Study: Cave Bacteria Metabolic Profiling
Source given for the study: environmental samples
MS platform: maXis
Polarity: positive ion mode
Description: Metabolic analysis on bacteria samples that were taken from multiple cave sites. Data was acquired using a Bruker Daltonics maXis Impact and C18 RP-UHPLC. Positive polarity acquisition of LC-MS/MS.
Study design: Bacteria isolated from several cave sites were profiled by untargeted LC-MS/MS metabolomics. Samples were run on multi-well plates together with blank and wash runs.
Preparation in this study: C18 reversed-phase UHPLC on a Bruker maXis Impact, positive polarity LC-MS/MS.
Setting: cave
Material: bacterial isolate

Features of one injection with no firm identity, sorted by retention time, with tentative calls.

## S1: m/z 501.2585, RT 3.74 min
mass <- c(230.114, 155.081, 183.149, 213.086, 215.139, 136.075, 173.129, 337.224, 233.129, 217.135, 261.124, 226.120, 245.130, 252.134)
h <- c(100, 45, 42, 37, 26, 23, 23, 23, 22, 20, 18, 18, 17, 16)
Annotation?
Unassigned.

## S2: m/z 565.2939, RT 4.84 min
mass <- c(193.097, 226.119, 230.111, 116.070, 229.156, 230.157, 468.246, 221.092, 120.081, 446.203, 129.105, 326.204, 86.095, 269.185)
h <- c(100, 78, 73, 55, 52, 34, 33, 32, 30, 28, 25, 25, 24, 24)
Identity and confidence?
Low-mass fragments fit 116.070 C5H10NO2+, 86.095 C5H12N+. Possible markers: 86.095 (leucine or isoleucine immonium).

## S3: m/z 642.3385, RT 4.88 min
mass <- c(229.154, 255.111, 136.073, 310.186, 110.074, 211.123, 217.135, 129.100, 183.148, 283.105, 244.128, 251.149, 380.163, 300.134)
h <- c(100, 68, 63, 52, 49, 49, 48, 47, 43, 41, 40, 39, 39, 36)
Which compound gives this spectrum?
Unknown.
